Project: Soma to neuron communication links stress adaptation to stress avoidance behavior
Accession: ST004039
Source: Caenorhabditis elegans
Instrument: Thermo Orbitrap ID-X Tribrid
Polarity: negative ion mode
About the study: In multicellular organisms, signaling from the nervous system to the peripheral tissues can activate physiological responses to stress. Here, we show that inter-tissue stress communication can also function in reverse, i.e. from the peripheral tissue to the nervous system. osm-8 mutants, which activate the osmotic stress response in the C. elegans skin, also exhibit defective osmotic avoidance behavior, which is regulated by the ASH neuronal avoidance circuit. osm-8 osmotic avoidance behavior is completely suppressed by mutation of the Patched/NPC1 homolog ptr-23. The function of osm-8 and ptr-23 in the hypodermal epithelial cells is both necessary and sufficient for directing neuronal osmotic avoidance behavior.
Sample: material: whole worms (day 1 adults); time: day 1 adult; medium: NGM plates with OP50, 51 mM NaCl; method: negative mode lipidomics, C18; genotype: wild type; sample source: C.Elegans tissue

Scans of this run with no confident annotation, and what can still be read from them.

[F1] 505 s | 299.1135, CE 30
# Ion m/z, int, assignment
59.0138, 999, C2H3O2-
87.0092, 987, C3H3O3-
Annotation: Tentative composition C14H19O7-. A better scan would help confirm this. The spectrum may be mixed.

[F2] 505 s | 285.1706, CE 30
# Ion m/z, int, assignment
59.0138, 999, C2H3O2-
87.0085, 548, C3H3O3-
111.0452, 382, C6H7O2-
130.8873, 331, 
243.0235, 389, 
267.1959, 441, 
285.1714, 639, precursor
Annotation: Tentative composition C15H25O5-. The spectrum may be mixed.

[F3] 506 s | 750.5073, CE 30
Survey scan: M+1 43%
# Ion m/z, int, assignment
241.2171, 999, C15H29O2-
242.2213, 552, 
243.2265, 212, 
258.2303, 252, 
277.2182, 182, C18H29O2-
301.2166, 881, C20H29O2-
302.2230, 876, 
303.2243, 375, 
Annotation: Ion C42H73NO8P-, likely [M-H]- of C42H74NO8P; structure open. Likely class: Glycerophospholipids.
Chance of each structure for C42H74NO8P [M-H]-: PE-NMe2(15:0/20:5(5Z,8Z,11Z,14Z,17Z)), CCC=CCC=CCC=CCC=CCC=CCCCC(=O)OC(COC(=O)CCCCCCCCCCCCCC)COP(=O)(O)OCCN(C)C 15%; PE-NMe2(20:5(5Z,8Z,11Z,14Z,17Z)/15:0), CCC=CCC=CCC=CCC=CCC=CCCCC(=O)OCC(COP(=O)(O)OCCN(C)C)OC(=O)CCCCCCCCCCCCCC 13%; none of these 72%

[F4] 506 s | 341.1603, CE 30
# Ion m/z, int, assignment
59.0138, 999, C2H3O2-
69.0286, 781, 
138.1411, 717, 
164.8306, 593, 
Annotation: Ion formula C17H25O7-; adduct and structure open. A better scan would help confirm this. The spectrum may be mixed.

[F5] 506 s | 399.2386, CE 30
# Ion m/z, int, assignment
57.0349, 297, C3H5O-
59.0138, 999, C2H3O2-
102.8484, 260, 
226.1480, 291, 
Annotation: Tentative composition C21H35O7-. The spectrum may be mixed.

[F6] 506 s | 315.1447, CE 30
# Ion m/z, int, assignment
59.0138, 999, C2H3O2-
87.0085, 181, C3H3O3-
91.0221, 387, 
315.1439, 299, precursor
Annotation: Tentative composition C15H23O7-. A better scan would help confirm this. The spectrum may be mixed.

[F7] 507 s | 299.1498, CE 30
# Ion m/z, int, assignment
51.0726, 376, 
59.0139, 999, C2H3O2-
87.0088, 754, C3H3O3-
281.2139, 414, 
299.1498, 766, precursor
Annotation: Tentative composition C15H23O6-. A better scan would help confirm this. The spectrum may be mixed.

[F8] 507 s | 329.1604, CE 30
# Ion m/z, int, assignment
59.0139, 999, C2H3O2-
87.0092, 202, C3H3O3-
143.0707, 235, C7H11O3-
254.0898, 162, 
329.1603, 509, precursor
Annotation: Tentative composition C16H25O7-. A better scan would help confirm this. The spectrum may be mixed.

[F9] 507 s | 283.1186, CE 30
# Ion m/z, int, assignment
57.0345, 946, C3H5O-
83.0502, 999, C5H7O-
111.0425, 718, 
272.1365, 729, 
Annotation: Tentative composition C14H19O6-. The spectrum may be mixed.

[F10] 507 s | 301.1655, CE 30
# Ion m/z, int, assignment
59.0138, 999, C2H3O2-
87.0089, 369, C3H3O3-
146.0175, 166, 
301.1655, 439, precursor
Annotation: Tentative composition C15H25O6-. The spectrum may be mixed.

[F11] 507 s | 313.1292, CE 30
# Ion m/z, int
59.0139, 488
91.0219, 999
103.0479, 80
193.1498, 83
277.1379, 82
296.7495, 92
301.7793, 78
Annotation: Tentative composition C15H21O7-. A better scan would help confirm this. Some main peaks are unassigned, so the spectrum may be mixed. The spectrum may be mixed.

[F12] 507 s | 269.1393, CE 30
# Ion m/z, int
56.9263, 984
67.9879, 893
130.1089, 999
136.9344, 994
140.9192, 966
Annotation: Tentative composition C14H21O5-. A better scan would help confirm this. The spectrum may be mixed.

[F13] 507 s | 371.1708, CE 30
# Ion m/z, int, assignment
59.0139, 999, C2H3O2-
87.0091, 332, C3H3O3-
327.7060, 266, 
337.2748, 322, 
Annotation: Tentative composition C18H27O8-. The spectrum may be mixed.

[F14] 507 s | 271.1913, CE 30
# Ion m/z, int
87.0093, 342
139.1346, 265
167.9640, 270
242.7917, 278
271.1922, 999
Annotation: Ion formula C15H27O4-; adduct and structure open. The spectrum may be mixed.

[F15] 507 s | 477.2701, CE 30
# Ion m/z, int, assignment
57.0345, 186, C3H5O-
59.0138, 999, C2H3O2-
73.0294, 165, C3H5O2-
73.9202, 134, 
113.0611, 218, C6H9O2-
207.2617, 137, 
374.6830, 142, 
Annotation: Tentative composition C23H41O10-. A better scan would help confirm this. The spectrum may be mixed.

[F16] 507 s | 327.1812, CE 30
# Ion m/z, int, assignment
59.0139, 999, C2H3O2-
99.0452, 504, C5H7O2-
112.9745, 454, 
113.0613, 563, C6H9O2-
261.0591, 607, 
286.7683, 513, 
Annotation: Tentative composition C17H27O6-. The spectrum may be mixed.
